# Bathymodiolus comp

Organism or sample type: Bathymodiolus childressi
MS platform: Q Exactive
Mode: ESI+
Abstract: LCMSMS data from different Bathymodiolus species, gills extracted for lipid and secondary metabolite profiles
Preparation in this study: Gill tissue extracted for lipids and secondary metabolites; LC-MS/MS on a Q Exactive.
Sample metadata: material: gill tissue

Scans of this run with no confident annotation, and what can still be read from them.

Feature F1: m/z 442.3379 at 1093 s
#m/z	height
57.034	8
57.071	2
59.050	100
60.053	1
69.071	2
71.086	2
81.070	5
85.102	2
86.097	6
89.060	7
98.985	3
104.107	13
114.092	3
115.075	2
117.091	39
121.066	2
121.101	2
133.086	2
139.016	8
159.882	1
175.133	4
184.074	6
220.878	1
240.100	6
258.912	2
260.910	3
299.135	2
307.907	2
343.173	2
Likely PPG (7), CC(O)COC(C)COC(C)COC(C)COC(C)COC(C)COC(C)CO or a close isomer (C21H44O8, [M+NH4]+). Likely class: Organooxygen compounds.
Chance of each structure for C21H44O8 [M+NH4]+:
PPG (7), CC(O)COC(C)COC(C)COC(C)COC(C)COC(C)COC(C)CO (0.33)
CC(O)COCC(C)OCC(C)OCC(C)OCC(C)OCC(C)OCC(C)O (0.06)
other (0.61)
Assigned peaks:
175.133 C9H19O3+
117.091 C6H13O2+
89.060 C4H9O2+
81.070 C6H9+
59.050 C3H7O+
57.034 C3H5O+

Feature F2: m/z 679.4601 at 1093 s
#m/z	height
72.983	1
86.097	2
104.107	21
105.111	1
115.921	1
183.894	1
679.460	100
Ion formula probably C33H68NaO12+. This ion alone may not settle the call.

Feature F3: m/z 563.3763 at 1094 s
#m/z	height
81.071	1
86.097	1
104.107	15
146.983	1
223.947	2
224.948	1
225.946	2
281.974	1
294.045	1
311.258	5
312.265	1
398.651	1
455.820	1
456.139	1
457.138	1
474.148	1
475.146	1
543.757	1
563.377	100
Ion formula C27H56NaO10+; adduct and structure open. This ion alone may not settle the call.

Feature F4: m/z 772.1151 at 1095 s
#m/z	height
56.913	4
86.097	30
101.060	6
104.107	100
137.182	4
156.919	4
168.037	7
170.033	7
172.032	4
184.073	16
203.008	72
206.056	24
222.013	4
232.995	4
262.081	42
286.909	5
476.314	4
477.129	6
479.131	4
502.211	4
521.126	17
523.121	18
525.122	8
Small ions: 104.107 C5H14NO+, 101.060 C5H9O2+, 86.097 C5H12N+. Often a marker: 104.107 (choline); isomers are possible.

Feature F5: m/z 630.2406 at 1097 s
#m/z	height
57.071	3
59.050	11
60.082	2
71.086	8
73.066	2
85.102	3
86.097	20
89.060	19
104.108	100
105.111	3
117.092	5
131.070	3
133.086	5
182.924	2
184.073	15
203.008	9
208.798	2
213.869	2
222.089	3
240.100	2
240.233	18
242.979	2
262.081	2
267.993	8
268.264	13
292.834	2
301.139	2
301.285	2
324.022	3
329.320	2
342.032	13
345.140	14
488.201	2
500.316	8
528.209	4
Small ions: 104.108 C5H14NO+, 89.060 C4H9O2+, 86.097 C5H12N+, 71.086 C5H11+, 59.050 C3H7O+. Often a marker: 104.108 (choline), 89.060 (polyethylene glycol unit); isomers are possible.

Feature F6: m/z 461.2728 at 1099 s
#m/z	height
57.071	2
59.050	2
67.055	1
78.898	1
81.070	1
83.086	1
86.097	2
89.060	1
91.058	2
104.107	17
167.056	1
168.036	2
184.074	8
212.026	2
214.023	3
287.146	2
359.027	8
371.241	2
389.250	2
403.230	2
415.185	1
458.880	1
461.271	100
Small ions: 104.107 C5H14NO+, 89.060 C4H9O2+, 86.097 C5H12N+, 83.086 C6H11+, 81.070 C6H9+, 67.055 C5H7+, 59.050 C3H7O+. Often a marker: 104.107 (choline); isomers are possible.

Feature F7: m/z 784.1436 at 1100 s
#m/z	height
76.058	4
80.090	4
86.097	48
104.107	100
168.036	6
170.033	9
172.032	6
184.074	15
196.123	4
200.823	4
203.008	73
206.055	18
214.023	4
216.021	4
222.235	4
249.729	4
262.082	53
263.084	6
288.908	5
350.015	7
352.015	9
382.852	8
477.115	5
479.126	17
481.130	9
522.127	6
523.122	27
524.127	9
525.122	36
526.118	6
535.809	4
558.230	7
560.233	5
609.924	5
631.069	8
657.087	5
Small ions: 104.107 C5H14NO+, 86.097 C5H12N+. Often a marker: 104.107 (choline); isomers are possible.

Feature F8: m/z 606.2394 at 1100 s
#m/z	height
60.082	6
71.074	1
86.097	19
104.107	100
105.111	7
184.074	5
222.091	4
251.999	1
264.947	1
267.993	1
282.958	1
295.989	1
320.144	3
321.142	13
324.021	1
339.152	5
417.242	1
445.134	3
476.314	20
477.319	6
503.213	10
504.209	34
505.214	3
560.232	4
Small ions: 104.107 C5H14NO+, 86.097 C5H12N+. Often a marker: 104.107 (choline); isomers are possible.
